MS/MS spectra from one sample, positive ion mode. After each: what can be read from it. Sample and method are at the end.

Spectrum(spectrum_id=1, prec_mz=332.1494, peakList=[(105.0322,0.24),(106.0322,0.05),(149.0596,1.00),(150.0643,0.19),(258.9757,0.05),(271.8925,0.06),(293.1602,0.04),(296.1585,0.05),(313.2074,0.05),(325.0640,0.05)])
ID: Diethylene glycol dibenzoate, O=C(OCCOCCOC(=O)c1ccccc1)c1ccccc1; C18H18O5, [M+NH4]+. No standard was run. Likely class: Benzene and substituted derivatives. This scan alone may not settle the call. RT = 0.1 min.
Peaks: 149.0596: C9H9O2+ (piece *CCOC(=O)c1ccccc1)
Ranked candidates for C18H18O5 [M+NH4]+: 91% Diethylene glycol dibenzoate, O=C(OCCOCCOC(=O)c1ccccc1)c1ccccc1; 9% other

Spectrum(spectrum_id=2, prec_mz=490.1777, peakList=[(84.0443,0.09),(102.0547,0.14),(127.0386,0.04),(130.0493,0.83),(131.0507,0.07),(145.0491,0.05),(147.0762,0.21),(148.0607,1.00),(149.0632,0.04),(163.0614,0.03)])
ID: Reads as magnesium adduct ion (MgC17H30N4O11+). RT = 0.4 min

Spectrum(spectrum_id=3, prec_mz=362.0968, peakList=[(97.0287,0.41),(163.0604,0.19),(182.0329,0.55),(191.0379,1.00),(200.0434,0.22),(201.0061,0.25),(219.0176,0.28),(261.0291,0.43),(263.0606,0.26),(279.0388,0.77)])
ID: Precursor loses C6H10O5 to 200.0434, C6H12O6 to 182.0329. Small ions: 97.0287 C5H5O2+. RT = 0.4 min

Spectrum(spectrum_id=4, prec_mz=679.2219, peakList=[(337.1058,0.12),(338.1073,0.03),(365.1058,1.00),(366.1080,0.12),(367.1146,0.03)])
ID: Ranked ion formulas (unconfirmed): C27H39N2O18+ 0.14. RT = 0.5 min

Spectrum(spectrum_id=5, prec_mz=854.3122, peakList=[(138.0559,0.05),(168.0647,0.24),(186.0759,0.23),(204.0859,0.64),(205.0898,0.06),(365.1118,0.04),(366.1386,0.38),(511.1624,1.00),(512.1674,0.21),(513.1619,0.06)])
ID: Composition C32H56NO25+; not identified further. This scan alone may not settle the call. RT = 0.6 min.
Peaks: 138.0559: C7H8NO2+; 168.0647: C8H10NO3+; 186.0759: C8H12NO4+; 204.0859: C8H14NO5+; 366.1386: C14H24NO10+

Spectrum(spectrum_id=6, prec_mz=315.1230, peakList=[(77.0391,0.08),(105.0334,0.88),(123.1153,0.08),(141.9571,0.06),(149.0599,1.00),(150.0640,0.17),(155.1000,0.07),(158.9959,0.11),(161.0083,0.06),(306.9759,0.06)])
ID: Tentatively Diethylene glycol dibenzoate, O=C(OCCOCCOC(=O)c1ccccc1)c1ccccc1 (C18H18O5, [M+H]+). Likely class: Benzene and substituted derivatives. This scan alone may not settle the call. RT = 0.7 min.
Peaks: 77.0391: C6H5+; 105.0334: C7H5O+; 149.0599: C9H9O2+
Ranked candidates for C18H18O5 [M+H]+: 68% Diethylene glycol dibenzoate, O=C(OCCOCCOC(=O)c1ccccc1)c1ccccc1; 32% other

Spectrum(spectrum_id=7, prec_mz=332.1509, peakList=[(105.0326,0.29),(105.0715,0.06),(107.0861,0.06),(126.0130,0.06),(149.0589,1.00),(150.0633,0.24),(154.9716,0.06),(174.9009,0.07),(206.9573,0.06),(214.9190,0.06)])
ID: Likely Diethylene glycol dibenzoate, O=C(OCCOCCOC(=O)c1ccccc1)c1ccccc1 (C18H18O5, [M+NH4]+). Likely class: Benzene and substituted derivatives. This scan alone may not settle the call. RT = 1.2 min.
Peaks: 105.0326: C7H5O+ benzoyl; 107.0861: C8H11+; 149.0589: C9H9O2+ (piece *CCOC(=O)c1ccccc1)
Ranked candidates for C18H18O5 [M+NH4]+: 89% Diethylene glycol dibenzoate, O=C(OCCOCCOC(=O)c1ccccc1)c1ccccc1; 11% other

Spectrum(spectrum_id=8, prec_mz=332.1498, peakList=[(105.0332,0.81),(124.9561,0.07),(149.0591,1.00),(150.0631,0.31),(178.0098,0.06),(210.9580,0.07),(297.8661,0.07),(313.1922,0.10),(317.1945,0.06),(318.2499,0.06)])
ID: Likely Diethylene glycol dibenzoate, O=C(OCCOCCOC(=O)c1ccccc1)c1ccccc1 (C18H18O5, [M+NH4]+). This scan alone may not settle the call. RT = 1.6 min.
Peaks: 105.0332: C7H5O+ benzoyl; 149.0591: C9H9O2+ (piece *CCOC(=O)c1ccccc1)
Ranked candidates for C18H18O5 [M+NH4]+: 85% Diethylene glycol dibenzoate, O=C(OCCOCCOC(=O)c1ccccc1)c1ccccc1; 15% other

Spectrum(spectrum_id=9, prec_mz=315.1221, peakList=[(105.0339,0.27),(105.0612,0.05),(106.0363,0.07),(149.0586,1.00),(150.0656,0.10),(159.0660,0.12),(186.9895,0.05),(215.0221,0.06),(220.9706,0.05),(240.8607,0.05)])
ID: Composition C18H19O5+; not identified further. This scan alone may not settle the call. RT = 1.7 min

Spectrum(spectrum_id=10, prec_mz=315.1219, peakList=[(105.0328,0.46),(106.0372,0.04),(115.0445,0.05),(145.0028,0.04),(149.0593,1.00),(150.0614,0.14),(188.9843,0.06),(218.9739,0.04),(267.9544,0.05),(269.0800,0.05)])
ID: Likely Diethylene glycol dibenzoate, O=C(OCCOCCOC(=O)c1ccccc1)c1ccccc1 (C18H18O5, [M+H]+). This scan alone may not settle the call. RT = 2.2 min.
Peaks: 105.0328: C7H5O+ benzoyl; 149.0593: C9H9O2+ (piece *CCOC(=O)c1ccccc1); 269.0800: C16H13O4+ (loss of C2H6O)
Ranked candidates for C18H18O5 [M+H]+: 87% Diethylene glycol dibenzoate, O=C(OCCOCCOC(=O)c1ccccc1)c1ccccc1; 13% other

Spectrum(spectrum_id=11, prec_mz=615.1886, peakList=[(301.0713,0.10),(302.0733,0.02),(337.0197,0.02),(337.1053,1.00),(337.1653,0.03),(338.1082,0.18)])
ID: Not annotated. RT = 2.6 min

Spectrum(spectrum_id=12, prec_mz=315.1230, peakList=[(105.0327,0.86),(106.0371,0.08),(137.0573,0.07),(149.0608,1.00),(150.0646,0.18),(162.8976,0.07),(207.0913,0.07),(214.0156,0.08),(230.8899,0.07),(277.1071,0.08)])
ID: Composition C18H19O5+; not identified further. RT = 2.8 min

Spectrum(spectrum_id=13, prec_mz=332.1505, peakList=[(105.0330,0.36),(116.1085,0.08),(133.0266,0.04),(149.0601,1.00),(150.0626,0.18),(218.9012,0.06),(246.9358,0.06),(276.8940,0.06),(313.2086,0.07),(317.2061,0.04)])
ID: Likely Diethylene glycol dibenzoate, O=C(OCCOCCOC(=O)c1ccccc1)c1ccccc1 (C18H18O5, [M+NH4]+). This scan alone may not settle the call. RT = 2.9 min.
Peaks: 105.0330: C7H5O+ benzoyl; 149.0601: C9H9O2+ (piece *CCOC(=O)c1ccccc1)
Ranked candidates for C18H18O5 [M+NH4]+: 90% Diethylene glycol dibenzoate, O=C(OCCOCCOC(=O)c1ccccc1)c1ccccc1; 10% other

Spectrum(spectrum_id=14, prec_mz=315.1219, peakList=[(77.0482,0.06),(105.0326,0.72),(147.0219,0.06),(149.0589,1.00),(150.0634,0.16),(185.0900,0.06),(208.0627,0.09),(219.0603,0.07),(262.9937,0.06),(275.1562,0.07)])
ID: Tentatively Diethylene glycol dibenzoate, O=C(OCCOCCOC(=O)c1ccccc1)c1ccccc1 (C18H18O5, [M+H]+). This scan alone may not settle the call. RT = 3.3 min.
Peaks: 105.0326: C7H5O+; 149.0589: C9H9O2+
Ranked candidates for C18H18O5 [M+H]+: 68% Diethylene glycol dibenzoate, O=C(OCCOCCOC(=O)c1ccccc1)c1ccccc1; 32% other

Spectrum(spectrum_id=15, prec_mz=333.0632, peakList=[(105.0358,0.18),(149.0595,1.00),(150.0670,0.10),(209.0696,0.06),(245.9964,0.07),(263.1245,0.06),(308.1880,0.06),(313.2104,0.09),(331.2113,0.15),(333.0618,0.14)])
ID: Tentatively Sulfadimethoxine, COc1cc(NS(=O)(=O)c2ccc(N)cc2)nc(OC)n1 (C12H14N4O4S, [M+Na]+). Another ion of the same compound would help confirm this. RT = 3.8 min.
Peaks: 149.0595: C9H9O2+; 150.0670: C7H8N3O+; 209.0696: C11H10N2NaO+; 333.0618: C12H14N4NaO4S+ precursor

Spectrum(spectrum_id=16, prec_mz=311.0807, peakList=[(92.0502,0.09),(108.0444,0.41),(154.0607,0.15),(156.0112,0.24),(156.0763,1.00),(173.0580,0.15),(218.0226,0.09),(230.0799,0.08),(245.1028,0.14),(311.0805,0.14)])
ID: Likely Sulfadimethoxine, COc1cc(NS(=O)(=O)c2ccc(N)cc2)nc(OC)n1 (C12H14N4O4S, [M+H]+). Likely class: Benzene and substituted derivatives. RT = 3.9 min.
Peaks: 92.0502: C6H6N+ (piece *c1ccc(N)cc1); 108.0444: C6H6NO+; 154.0607: C6H8N3O2+ (piece *Nc1cc(OC)nc(OC)n1); 156.0112: C6H6NO2S+ (piece *S(=O)(=O)c1ccc(N)cc1); 156.0763: C6H10N3O2+ (piece *Nc1cc(OC)nc(OC)n1); 173.0580: C9H7N3O+•; 218.0226: C6H8N3O4S+ (piece *S(=O)(=O)Nc1cc(OC)nc(OC)n1); 245.1028: C12H13N4O2+ (loss of H2O2S); 311.0805: C12H15N4O4S+ precursor
Ranked candidates for C12H14N4O4S [M+H]+: 78% Sulfadimethoxine, COc1cc(NS(=O)(=O)c2ccc(N)cc2)nc(OC)n1; 9% sulphamoprine, COc1cc(OC)nc(NS(=O)(=O)c2ccc(N)cc2)n1; 5% Sulfadoxine, COc1ncnc(NS(=O)(=O)c2ccc(N)cc2)c1OC; 8% other

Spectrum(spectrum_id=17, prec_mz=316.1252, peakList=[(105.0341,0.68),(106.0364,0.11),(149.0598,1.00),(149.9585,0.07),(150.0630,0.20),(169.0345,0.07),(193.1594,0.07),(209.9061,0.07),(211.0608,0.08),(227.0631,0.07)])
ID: [M+H]+ of C18H18O5; a weak lead is Diethylene glycol dibenzoate, O=C(OCCOCCOC(=O)c1ccccc1)c1ccccc1 or something close to it. What was isolated is the M+1 isotope of that ion. RT = 4.1 min

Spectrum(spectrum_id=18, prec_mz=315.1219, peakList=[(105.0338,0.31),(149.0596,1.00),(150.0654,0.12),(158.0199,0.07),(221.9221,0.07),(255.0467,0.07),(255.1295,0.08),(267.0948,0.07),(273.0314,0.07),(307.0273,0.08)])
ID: Tentatively Diethylene glycol dibenzoate, O=C(OCCOCCOC(=O)c1ccccc1)c1ccccc1 (C18H18O5, [M+H]+). RT = 4.1 min.
Peaks: 105.0338: C7H5O+; 149.0596: C9H9O2+
Ranked candidates for C18H18O5 [M+H]+: 53% Diethylene glycol dibenzoate, O=C(OCCOCCOC(=O)c1ccccc1)c1ccccc1; 47% other

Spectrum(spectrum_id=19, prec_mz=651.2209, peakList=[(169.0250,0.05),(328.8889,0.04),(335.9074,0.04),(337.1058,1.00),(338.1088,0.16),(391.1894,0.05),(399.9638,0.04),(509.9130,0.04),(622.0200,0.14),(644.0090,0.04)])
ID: Tentative composition C36H36NaO10+. This scan alone may not settle the call. RT = 4.2 min

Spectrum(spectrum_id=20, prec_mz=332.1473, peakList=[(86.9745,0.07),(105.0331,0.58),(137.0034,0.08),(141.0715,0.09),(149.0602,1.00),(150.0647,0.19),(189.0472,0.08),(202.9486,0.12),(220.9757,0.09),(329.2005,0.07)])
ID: Likely Diethylene glycol dibenzoate, O=C(OCCOCCOC(=O)c1ccccc1)c1ccccc1 (C18H18O5, [M+NH4]+). This scan alone may not settle the call. RT = 4.4 min.
Peaks: 105.0331: C7H5O+ benzoyl; 149.0602: C9H9O2+ (piece *CCOC(=O)c1ccccc1)
Ranked candidates for C18H18O5 [M+NH4]+: 83% Diethylene glycol dibenzoate, O=C(OCCOCCOC(=O)c1ccccc1)c1ccccc1; 17% other

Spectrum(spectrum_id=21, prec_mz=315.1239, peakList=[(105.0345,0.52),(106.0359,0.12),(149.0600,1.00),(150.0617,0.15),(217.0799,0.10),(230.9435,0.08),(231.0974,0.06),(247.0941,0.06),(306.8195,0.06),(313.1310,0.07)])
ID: [M+H]+ of C18H18O5; probably Diethylene glycol dibenzoate, O=C(OCCOCCOC(=O)c1ccccc1)c1ccccc1 or a near isomer. This scan alone may not settle the call. RT = 4.7 min.
Peaks: 149.0600: C9H9O2+
Ranked candidates for C18H18O5 [M+H]+: 43% Diethylene glycol dibenzoate, O=C(OCCOCCOC(=O)c1ccccc1)c1ccccc1; 57% other

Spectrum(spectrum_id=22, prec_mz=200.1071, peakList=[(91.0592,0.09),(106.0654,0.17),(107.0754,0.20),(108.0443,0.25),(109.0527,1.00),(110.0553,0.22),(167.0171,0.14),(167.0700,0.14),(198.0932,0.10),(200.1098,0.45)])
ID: C13H14NO+; most likely C13H13NO as [M+H]+. No structure assigned. This scan alone may not settle the call. RT = 5.1 min.
Peaks: 106.0654: C7H8N+ (loss of C6H6O); 108.0443: C6H6NO+ (loss of C7H8); 109.0527: C6H7NO+•

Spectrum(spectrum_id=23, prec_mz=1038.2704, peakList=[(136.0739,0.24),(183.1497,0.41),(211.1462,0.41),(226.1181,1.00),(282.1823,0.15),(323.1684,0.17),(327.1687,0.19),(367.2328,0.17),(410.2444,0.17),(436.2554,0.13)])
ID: Unknown. RT = 5.1 min

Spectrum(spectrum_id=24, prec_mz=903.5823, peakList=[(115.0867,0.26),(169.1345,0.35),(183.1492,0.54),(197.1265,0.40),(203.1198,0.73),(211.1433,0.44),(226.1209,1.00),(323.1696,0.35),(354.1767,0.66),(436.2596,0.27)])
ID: Small ions: 169.1345 C9H17N2O+, 115.0867 C5H11N2O+. RT = 5.2 min

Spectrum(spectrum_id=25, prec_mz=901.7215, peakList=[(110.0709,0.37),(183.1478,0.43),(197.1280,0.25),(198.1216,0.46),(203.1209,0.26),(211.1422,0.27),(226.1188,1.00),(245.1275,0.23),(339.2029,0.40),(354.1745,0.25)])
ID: Small ions: 110.0709 C5H8N3+. Possible markers: 110.0709 (histidine immonium). RT = 5.2 min

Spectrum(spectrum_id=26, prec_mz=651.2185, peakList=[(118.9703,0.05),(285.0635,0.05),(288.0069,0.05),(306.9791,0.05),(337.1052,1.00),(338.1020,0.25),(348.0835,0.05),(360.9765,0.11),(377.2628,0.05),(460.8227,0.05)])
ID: Tentative composition C36H36NaO10+. Another ion of the same compound would help confirm this. RT = 5.3 min.
Peaks: 337.1052: C18H18NaO5+

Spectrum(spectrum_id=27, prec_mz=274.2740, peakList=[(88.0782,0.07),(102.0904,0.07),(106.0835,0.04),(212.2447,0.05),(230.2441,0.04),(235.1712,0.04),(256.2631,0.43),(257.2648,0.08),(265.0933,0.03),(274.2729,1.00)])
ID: Composition C16H36NO2+; not identified further. RT = 5.3 min.
Peaks: 102.0904: C5H12NO+; 256.2631: C16H34NO+ (loss of H2O); 274.2729: C16H36NO2+ precursor
Ranked candidates: 30% Palmitic acid, CCCCCCCCCCCCCCCC(=O)O as [M+NH4]+; 5% Lauryldiethanolamine, CCCCCCCCCCCCN(CCO)CCO as [M+H]+; 65% other

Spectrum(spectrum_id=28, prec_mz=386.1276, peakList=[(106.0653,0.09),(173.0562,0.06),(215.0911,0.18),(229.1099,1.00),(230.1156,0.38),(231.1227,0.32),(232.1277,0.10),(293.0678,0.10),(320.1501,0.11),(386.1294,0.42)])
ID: C18H20N5O3S+; most likely C18H19N5O3S as [M+H]+. No structure assigned. RT = 5.4 min.
Peaks: 106.0653: C7H8N+; 229.1099: C14H15NO2+•; 293.0678: C15H9N4O3+ (loss of C3H11NS); 320.1501: C18H18N5O+ (loss of H2O2S); 386.1294: C18H20N5O3S+ precursor
Ranked candidates for C18H19N5O3S [M+H]+: 34% COc1ccc(C)c(Nc2nccnc2NS(=O)(=O)c2cccc(N)c2)c1; 3% Nc1ccc(S(=O)(=O)Nc2nc3ccccc3nc2N2CCOCC2)cc1; 63% other

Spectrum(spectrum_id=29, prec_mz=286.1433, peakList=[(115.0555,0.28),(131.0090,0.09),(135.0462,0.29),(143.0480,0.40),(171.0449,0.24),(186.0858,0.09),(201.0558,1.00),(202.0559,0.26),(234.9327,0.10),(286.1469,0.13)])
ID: Composition C17H20NO3+; not identified further. This scan alone may not settle the call. RT = 5.5 min

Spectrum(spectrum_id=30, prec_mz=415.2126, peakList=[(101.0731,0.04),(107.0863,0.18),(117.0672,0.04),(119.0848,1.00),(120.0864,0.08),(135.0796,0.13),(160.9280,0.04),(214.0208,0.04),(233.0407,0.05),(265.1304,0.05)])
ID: Tentative composition C24H31O6+. RT = 5.8 min.
Peaks: 107.0863: C8H11+; 119.0848: C9H11+; 135.0796: C9H11O+

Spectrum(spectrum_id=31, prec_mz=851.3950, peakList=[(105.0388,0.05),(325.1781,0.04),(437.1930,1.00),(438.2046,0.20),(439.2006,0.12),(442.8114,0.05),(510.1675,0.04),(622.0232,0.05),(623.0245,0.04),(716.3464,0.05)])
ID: Tentative composition C48H60NaO12+. This scan alone may not settle the call. RT = 5.8 min.
Peaks: 325.1781: C19H26NaO3+; 437.1930: C24H30NaO6+; 438.2046: C26H30O6+•

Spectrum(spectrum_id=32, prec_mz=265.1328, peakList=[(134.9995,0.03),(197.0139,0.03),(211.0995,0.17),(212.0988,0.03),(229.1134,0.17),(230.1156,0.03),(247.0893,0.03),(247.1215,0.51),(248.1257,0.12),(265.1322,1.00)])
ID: Tentative composition C17H17N2O+. This scan alone may not settle the call. RT = 6.1 min

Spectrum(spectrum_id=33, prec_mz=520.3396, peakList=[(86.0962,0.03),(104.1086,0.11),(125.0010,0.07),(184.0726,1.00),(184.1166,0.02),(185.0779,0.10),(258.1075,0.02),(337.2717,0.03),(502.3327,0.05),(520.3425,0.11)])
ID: C26H51NO7P+; most likely C26H50NO7P as [M+H]+. No structure assigned. This scan alone may not settle the call. RT = 6.3 min.
Peaks: 184.0726: C5H15NO4P+; 520.3425: C26H51NO7P+ precursor

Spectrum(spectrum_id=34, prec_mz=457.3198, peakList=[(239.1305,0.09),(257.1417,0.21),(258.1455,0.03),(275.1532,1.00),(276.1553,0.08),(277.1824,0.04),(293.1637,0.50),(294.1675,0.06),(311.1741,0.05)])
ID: Ranked ion formulas (unconfirmed): C24H46N2O4P+ 0.11. RT = 7.0 min

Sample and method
Organism or sample type: Homo sapiens
Mass spectrometer: maXis
Run details: method: positive ESI, C18 RP-UPLC, maXis Impact, 5 uL injection; clinical group: healthy; material: breast milk; extract: methanol-water (4:1)
